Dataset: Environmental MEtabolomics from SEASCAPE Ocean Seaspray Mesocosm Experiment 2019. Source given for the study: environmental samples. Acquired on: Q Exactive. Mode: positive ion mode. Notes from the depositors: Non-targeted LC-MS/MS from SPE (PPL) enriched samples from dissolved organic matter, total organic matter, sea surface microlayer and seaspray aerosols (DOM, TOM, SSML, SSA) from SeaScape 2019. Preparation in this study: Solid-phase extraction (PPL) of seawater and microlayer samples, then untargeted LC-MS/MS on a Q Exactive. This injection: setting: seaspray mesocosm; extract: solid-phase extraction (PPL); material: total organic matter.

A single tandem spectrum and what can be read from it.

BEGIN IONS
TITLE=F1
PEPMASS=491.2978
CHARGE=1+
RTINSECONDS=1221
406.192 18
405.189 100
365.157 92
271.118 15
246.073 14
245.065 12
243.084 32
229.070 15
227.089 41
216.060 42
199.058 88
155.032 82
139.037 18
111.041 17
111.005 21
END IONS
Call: Tentative composition C26H44NaO7+.
Peak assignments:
- 111.005 C3H4NaO3+
- 111.041 C4H8NaO2+
- 139.037 C5H8NaO3+
- 155.032 C5H8NaO4+
- 199.058 C7H12NaO5+
- 227.089 C9H16NaO5+
- 229.070 C10H13O6+
- 243.084 C9H16NaO6+
- 245.065 C10H13O7+
- 246.073 C10H14O7+•
- 271.118 C13H19O6+
- 365.157 C17H26NaO7+
- 405.189 C20H30NaO7+
